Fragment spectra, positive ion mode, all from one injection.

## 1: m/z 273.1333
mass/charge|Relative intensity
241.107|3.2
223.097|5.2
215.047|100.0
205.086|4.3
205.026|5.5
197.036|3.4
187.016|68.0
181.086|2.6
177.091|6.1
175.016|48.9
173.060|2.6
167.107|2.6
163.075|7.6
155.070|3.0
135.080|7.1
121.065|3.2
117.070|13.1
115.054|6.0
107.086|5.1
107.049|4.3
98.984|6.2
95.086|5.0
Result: Best ion formula, uncertain: C13H21O6+. Some main peaks are unassigned, so the spectrum may be mixed. RT 424 s.

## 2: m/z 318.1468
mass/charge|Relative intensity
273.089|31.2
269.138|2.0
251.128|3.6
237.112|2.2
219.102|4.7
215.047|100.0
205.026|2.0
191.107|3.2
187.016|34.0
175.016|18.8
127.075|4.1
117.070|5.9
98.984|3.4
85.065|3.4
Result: Best ion formula, uncertain: C16H25KNO3+. This ion alone may not settle the call. Confidence 0.53. RT 436 s.
Fragment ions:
- 117.070 C9H9+
- 127.075 C7H11O2+
- 175.016 C8H8KO2+
- 187.016 C9H8KO2+
- 215.047 C11H12KO2+
- 219.102 C13H15O3+ (C3H10KN lost)
- 273.089 C14H18KO3+ (C2H7N lost)

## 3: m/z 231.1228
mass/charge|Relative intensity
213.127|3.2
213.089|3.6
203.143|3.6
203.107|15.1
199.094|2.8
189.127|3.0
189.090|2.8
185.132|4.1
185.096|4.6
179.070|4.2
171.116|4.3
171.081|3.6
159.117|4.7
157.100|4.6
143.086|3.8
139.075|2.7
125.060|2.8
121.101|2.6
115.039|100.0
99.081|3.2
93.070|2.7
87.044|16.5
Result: Likely formula C11H18O5 ([M+H]+, ion C11H19O5+). Confidence 0.72. RT 433 s.
Fragment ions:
- 87.044 C4H7O2+
- 115.039 C5H7O3+
- 179.070 C10H11O3+ (CH8O2 lost)

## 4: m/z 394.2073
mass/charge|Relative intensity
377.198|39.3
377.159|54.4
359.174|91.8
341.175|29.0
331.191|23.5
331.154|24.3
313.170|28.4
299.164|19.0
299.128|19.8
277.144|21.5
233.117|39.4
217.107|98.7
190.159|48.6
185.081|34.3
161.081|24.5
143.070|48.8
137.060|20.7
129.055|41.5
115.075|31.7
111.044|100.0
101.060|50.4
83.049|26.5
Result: The ion is C17H32NO9+. Likely class: Carboxylic acids and derivatives. A better scan would help confirm this. Confidence 0.98. RT 434 s.
Fragment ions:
- 83.049 C5H7O+
- 101.060 C5H9O2+
- 111.044 C6H7O2+
- 115.075 C6H11O2+
- 129.055 C6H9O3+
- 137.060 C8H9O2+
- 143.070 C7H11O3+
- 161.081 C7H13O4+
- 185.081 C9H13O4+
- 190.159 C13H20N+
- 217.107 C10H17O5+
- 233.117 C14H17O3+
- 277.144 C16H21O4+

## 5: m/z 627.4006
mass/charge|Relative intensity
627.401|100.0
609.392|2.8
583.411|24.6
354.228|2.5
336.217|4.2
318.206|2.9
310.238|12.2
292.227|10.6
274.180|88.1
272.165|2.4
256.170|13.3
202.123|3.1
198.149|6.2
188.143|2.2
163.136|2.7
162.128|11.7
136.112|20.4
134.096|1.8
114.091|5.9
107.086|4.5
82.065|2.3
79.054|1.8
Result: Likely formula C36H54N2O7 ([M+H]+, ion C36H55N2O7+). Confidence 0.87. RT 437 s.
Fragment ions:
- 107.086 C8H11+
- 114.091 C6H12NO+
- 136.112 C9H14N+
- 162.128 C11H16N+
- 198.149 C11H20NO2+
- 256.170 C17H22NO+
- 274.180 C17H24NO2+
- 292.227 C18H30NO2+
- 310.238 C18H32NO3+
- 336.217 C19H30NO4+
- 583.411 C35H55N2O5+ (CO2 lost)
- 627.401 C36H55N2O7+ (precursor)

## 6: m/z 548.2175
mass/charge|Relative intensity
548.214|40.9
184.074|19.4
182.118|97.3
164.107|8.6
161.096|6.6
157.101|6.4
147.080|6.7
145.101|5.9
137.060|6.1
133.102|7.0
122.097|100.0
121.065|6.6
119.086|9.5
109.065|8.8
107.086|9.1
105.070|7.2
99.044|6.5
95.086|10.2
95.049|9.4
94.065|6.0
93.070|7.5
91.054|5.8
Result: Candidate ion formulas, none certain: C24H40NO9P2+ (100% of fragment height); C20H38NO16+ (94% of fragment height). If C24H40NO9P2+: fragment formulas: 184.074 C5H15NO4P+, 182.118 C10H16NO2+, 164.107 C10H14NO+, 161.096 C11H13O+, 157.101 C12H13+, 147.080 C10H11O+, 145.101 C11H13+, 137.060 C8H9O2+, 133.102 C10H13+, 122.097 C8H12N+, 121.065 C8H9O+, 119.086 C9H11+, 109.065 C7H9O+, 107.086 C8H11+, 105.070 C8H9+, 99.044 C5H7O2+, 95.086 C7H11+, 95.049 C6H7O+, 94.065 C6H8N+, 93.070 C7H9+, 91.054 C7H7+. RT 445 s.

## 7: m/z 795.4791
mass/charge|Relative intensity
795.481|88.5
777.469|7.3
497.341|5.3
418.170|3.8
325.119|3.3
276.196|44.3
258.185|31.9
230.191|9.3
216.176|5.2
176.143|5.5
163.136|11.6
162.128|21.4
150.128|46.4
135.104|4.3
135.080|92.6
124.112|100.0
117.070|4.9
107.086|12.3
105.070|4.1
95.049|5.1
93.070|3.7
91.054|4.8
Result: Low-mass fragments fit 162.128 C11H16N+, 150.128 C10H16N+, 135.080 C9H11O+, 124.112 C8H14N+, 107.086 C8H11+, 95.049 C6H7O+. RT 446 s.

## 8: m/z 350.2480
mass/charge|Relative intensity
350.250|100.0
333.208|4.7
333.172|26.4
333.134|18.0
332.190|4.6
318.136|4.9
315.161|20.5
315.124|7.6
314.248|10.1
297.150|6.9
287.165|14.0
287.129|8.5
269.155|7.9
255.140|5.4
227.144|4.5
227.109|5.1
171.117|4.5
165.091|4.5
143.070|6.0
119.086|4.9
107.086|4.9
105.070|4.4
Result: Low-mass fragments fit 143.070 C7H11O3+, 119.086 C9H11+, 107.086 C8H11+, 105.070 C8H9+. RT 438 s.

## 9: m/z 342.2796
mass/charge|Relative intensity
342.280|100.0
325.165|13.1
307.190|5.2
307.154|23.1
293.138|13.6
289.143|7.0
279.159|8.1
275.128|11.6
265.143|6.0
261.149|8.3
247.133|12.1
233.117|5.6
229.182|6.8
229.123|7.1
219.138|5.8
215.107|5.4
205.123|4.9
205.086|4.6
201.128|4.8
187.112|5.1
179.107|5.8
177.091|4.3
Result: Not annotated. RT 442 s.

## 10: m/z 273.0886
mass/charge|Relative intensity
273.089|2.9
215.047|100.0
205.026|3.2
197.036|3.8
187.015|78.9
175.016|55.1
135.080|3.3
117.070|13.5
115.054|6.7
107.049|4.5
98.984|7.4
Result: Best ion formula, uncertain: C12H18O5P+. Confidence 0.78. RT 422 s.
Fragment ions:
- 98.984 H4O4P+
- 107.049 C7H7O+
- 115.054 C9H7+
- 117.070 C9H9+
- 175.016 C6H8O4P+ (C6H10O lost)
- 187.015 C7H8O4P+ (C5H10O lost)
- 215.047 C9H12O4P+ (C3H6O lost)
- 273.089 C12H18O5P+ (precursor)

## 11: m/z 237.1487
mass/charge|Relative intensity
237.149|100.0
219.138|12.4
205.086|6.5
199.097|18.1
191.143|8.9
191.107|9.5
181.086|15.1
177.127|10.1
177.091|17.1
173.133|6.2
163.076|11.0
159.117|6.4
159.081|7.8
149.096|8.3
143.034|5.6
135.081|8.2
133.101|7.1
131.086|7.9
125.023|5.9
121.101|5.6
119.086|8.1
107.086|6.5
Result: Likely formula C14H20O3 ([M+H]+, ion C14H21O3+). Confidence 0.87. RT 439 s.
Fragment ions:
- 107.086 C8H11+
- 119.086 C9H11+
- 121.101 C9H13+
- 125.023 C6H5O3+
- 131.086 C10H11+
- 133.101 C10H13+
- 135.081 C9H11O+
- 149.096 C10H13O+ (C4H8O2 lost)
- 159.081 C11H11O+ (C3H10O2 lost)
- 159.117 C12H15+ (C2H6O3 lost)
- 163.076 C10H11O2+ (C4H10O lost)
- 173.133 C13H17+ (CH2O2 + H2O lost)
- 177.091 C11H13O2+ (C3H8O lost)
- 177.127 C12H17O+ (C2H4O2 lost)
- 181.086 C10H13O3+ (C4H8 lost)
- 191.107 C12H15O2+ (C2H6O lost)
- 191.143 C13H19O+ (CH2O2 lost)
- 219.138 C14H19O2+ (H2O lost)
- 237.149 C14H21O3+ (precursor)

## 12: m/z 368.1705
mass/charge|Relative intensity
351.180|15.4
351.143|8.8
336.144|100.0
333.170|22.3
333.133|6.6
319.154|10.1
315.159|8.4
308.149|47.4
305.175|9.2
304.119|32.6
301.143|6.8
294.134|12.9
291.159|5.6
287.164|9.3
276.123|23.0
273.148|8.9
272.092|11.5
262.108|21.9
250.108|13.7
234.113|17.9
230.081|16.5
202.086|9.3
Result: Likely formula C18H25NO7 ([M+H]+, ion C18H26NO7+). Confidence 0.87. RT 445 s.
Fragment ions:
- 202.086 C12H12NO2+
- 234.113 C13H16NO3+
- 250.108 C13H16NO4+
- 262.108 C14H16NO4+
- 272.092 C15H14NO4+ (C3H12O3 lost)
- 273.148 C17H21O3+ (CH5NO4 lost)
- 276.123 C15H18NO4+ (C3H8O3 lost)
- 291.159 C17H23O4+ (CH3NO3 lost)
- 294.134 C15H20NO5+ (C3H6O2 lost)
- 304.119 C16H18NO5+ (C2H8O2 lost)
- 308.149 C16H22NO5+ (C2H4O2 lost)
- 333.133 C18H21O6+ (H2O + NH3 lost)
- 336.144 C17H22NO6+ (CH4O lost)

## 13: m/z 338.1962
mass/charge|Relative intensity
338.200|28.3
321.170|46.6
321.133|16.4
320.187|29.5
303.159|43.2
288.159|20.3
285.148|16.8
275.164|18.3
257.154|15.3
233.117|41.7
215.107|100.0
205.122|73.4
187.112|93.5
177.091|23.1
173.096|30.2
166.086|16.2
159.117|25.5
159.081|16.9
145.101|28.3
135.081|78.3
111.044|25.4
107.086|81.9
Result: The ion is C18H28NO5+. Confidence 0.99. RT 438 s.
Fragment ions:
- 107.086 C8H11+
- 111.044 C6H7O2+
- 135.081 C9H11O+
- 145.101 C11H13+
- 159.081 C11H11O+
- 159.117 C12H15+
- 166.086 C9H12NO2+
- 173.096 C12H13O+
- 177.091 C11H13O2+
- 187.112 C13H15O+
- 205.122 C13H17O2+
- 233.117 C14H17O3+
- 257.154 C17H21O2+ (CH7NO3 lost)
- 275.164 C17H23O3+ (CH5NO2 lost)
- 285.148 C18H21O3+ (2 H2O + NH3 lost)
- 288.159 C17H22NO3+ (CH6O2 lost)
- 303.159 C18H23O4+ (H2O + NH3 lost)
- 320.187 C18H26NO4+ (H2O lost)
- 321.170 C18H25O5+ (NH3 lost)
- 338.200 C18H28NO5+ (precursor)

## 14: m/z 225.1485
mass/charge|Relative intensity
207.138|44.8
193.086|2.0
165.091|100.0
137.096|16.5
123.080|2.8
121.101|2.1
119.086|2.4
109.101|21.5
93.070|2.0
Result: Best ion formula, uncertain: C13H21O3+. The call may need more than this one scan. Confidence 0.79. RT 421 s.
Fragment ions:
- 109.101 C8H13+
- 137.096 C9H13O+ (C4H8O2 lost)
- 165.091 C10H13O2+ (C3H8O lost)
- 207.138 C13H19O2+ (H2O lost)

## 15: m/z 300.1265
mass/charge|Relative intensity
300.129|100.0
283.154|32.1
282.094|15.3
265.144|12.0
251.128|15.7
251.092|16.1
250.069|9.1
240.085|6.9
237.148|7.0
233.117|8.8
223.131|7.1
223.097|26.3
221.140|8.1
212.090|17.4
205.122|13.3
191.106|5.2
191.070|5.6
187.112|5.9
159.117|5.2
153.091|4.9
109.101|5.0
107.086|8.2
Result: Reads as calcium adduct ion (CaC16H22NO2+). Confidence 0.54. RT 449 s.

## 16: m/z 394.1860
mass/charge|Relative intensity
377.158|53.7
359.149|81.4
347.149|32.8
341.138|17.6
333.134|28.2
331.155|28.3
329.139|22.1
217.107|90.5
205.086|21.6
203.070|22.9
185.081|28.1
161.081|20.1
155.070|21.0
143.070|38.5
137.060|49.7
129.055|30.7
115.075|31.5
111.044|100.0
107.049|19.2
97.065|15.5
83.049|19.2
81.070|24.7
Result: [M+NH4]+ of C20H24O7; a weak lead is Ailanthone, C=C1C(O)C2(O)OCC34C(CC5C(C)=CC(=O)C(O)C5(C)C23)OC(=O)CC14 or something close to it. Confidence 0.56. RT 432 s.
Fragment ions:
- 81.070 C6H9+
- 83.049 C5H7O+
- 97.065 C6H9O+
- 107.049 C7H7O+
- 111.044 C6H7O2+
- 115.075 C6H11O2+
- 129.055 C6H9O3+
- 137.060 C8H9O2+
- 143.070 C7H11O3+
- 155.070 C8H11O3+
- 161.081 C7H13O4+
- 185.081 C9H13O4+
- 203.070 C12H11O3+
- 205.086 C12H13O3+
- 217.107 C10H17O5+
- 329.139 C19H21O5+ (CH7NO2 lost)
- 331.155 C19H23O5+ (CH5NO2 lost)
- 333.134 C18H21O6+ (C2H7NO lost)
- 341.138 C20H21O5+ (2 H2O + NH3 lost)
- 347.149 C19H23O6+ (CH5NO lost)
- 359.149 C20H23O6+ (H2O + NH3 lost)
Chance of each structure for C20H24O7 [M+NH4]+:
- 0.13 Ailanthone, C=C1C(O)C2(O)OCC34C(CC5C(C)=CC(=O)C(O)C5(C)C23)OC(=O)CC14
- 0.87 none of these

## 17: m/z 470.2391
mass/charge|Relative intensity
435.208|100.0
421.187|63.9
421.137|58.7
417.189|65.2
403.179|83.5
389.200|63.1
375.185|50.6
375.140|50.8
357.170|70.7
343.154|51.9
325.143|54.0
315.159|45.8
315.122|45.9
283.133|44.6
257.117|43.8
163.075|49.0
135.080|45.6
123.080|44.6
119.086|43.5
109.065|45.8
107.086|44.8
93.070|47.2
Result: The ion is C23H36NO9+. Confidence 0.99. RT 439 s.
Fragment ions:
- 93.070 C7H9+
- 107.086 C8H11+
- 109.065 C7H9O+
- 119.086 C9H11+
- 123.080 C8H11O+
- 135.080 C9H11O+
- 163.075 C10H11O2+
- 257.117 C16H17O3+
- 325.143 C20H21O4+
- 343.154 C20H23O5+
- 357.170 C21H25O5+
- 421.187 C22H29O8+ (CH7NO lost)

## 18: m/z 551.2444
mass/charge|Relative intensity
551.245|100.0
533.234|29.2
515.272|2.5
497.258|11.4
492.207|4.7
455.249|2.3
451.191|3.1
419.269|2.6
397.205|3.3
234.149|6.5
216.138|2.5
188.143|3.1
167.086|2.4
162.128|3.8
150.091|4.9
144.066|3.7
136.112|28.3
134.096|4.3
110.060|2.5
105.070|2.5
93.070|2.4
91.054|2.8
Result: Candidate ion formulas, none certain: C29H41Cl2N2O4+ (96% of fragment height). Mass differences fit H2O to 533.234. Low-mass fragments fit 167.086 C13H11+, 162.128 C11H16N+, 150.091 C9H12NO+, 144.066 C6H10NO3+, 136.112 C9H14N+, 134.096 C9H12N+, 110.060 C6H8NO+, 105.070 C8H9+, 93.070 C7H9+, 91.054 C7H7+. RT 426 s.

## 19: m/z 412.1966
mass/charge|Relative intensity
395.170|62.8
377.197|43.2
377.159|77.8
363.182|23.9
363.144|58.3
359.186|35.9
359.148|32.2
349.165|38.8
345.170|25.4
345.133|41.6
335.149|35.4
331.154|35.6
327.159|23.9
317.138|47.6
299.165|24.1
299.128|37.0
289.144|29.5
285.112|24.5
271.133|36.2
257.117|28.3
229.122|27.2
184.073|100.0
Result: Candidate ion formulas, none certain: C20H30NO8+ (86% of fragment height). The first would be C20H26O8 as [M+NH4]+. If C20H30NO8+: peaks explained: 395.170 C20H27O8+, 377.159 C20H25O7+, 363.144 C19H23O7+, 359.148 C20H23O6+, 349.165 C19H25O6+, 345.133 C19H21O6+, 335.149 C18H23O6+, 331.154 C19H23O5+, 317.138 C18H21O5+, 299.165 C19H23O3+, 299.128 C18H19O4+, 289.144 C17H21O4+, 285.112 C17H17O4+, 271.133 C17H19O3+, 229.122 C15H17O2+. Mass differences fit NH3 to 395.170, H2O + NH3 to 377.159. RT 424 s.

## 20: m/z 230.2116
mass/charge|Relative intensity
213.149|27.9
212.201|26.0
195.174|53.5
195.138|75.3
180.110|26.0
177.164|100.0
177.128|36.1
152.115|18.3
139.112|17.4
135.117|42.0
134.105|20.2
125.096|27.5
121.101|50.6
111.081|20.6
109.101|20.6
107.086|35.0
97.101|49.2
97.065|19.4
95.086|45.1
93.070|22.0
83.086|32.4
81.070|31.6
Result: Likely formula C13H27NO2 ([M+H]+, ion C13H28NO2+). Likely class: Fatty Acyls. Confidence 0.77. RT 444 s.
Fragment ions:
- 81.070 C6H9+
- 83.086 C6H11+
- 93.070 C7H9+
- 95.086 C7H11+
- 97.065 C6H9O+
- 97.101 C7H13+
- 107.086 C8H11+
- 109.101 C8H13+
- 111.081 C7H11O+
- 121.101 C9H13+
- 125.096 C8H13O+
- 135.117 C10H15+ (C3H13NO2 lost)
- 177.164 C13H21+ (2 H2O + NH3 lost)
- 195.174 C13H23O+ (H2O + NH3 lost)
- 212.201 C13H26NO+ (H2O lost)
Chance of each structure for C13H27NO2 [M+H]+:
- 0.07 NC(=O)CCCCCCCCCCCCO (in silico)
- 0.05 13-amino-tridecanoic acid, NCCCCCCCCCCCCC(=O)O
- 0.05 12-aminotridecanoic acid, CC(N)CCCCCCCCCCC(=O)O
- 0.83 none of these

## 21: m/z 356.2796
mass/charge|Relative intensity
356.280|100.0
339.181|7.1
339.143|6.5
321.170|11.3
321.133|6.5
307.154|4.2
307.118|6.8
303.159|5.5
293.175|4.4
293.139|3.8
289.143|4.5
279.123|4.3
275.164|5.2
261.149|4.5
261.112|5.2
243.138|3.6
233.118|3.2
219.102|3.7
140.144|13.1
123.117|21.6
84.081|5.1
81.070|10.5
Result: The ion is C20H38NO4+. This ion alone may not settle the call. RT 429 s.

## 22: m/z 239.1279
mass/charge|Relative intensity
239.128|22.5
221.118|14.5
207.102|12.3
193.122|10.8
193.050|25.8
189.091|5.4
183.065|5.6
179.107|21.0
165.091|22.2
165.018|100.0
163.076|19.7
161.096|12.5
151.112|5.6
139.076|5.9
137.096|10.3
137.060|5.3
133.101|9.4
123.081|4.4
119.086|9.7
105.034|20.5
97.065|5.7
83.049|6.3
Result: Likely formula C13H18O4 ([M+H]+, ion C13H19O4+). Confidence 0.86. RT 440 s.
Fragment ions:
- 83.049 C5H7O+
- 97.065 C6H9O+
- 105.034 C7H5O+
- 119.086 C9H11+
- 123.081 C8H11O+
- 133.101 C10H13+
- 137.060 C8H9O2+
- 137.096 C9H13O+
- 139.076 C8H11O2+
- 151.112 C10H15O+ (C3H4O3 lost)
- 161.096 C11H13O+ (C2H6O3 lost)
- 163.076 C10H11O2+ (C3H8O2 lost)
- 165.091 C10H13O2+ (C3H6O2 lost)
- 179.107 C11H15O2+ (C2H4O2 lost)
- 183.065 C9H11O4+ (C4H8 lost)
- 189.091 C12H13O2+ (CH6O2 lost)
- 193.122 C12H17O2+ (CH2O2 lost)
- 207.102 C12H15O3+ (CH4O lost)
- 221.118 C13H17O3+ (H2O lost)
- 239.128 C13H19O4+ (precursor)

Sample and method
Source given for the study: Ocean Environmental Samples
MS platform: Q Exactive
Study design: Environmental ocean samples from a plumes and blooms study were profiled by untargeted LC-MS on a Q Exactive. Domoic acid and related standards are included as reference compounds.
Method: Q Exactive LC-MS
Title: 220420 PlumesBlooms EnvMetabOrbi
Tags: Ocean
Accession: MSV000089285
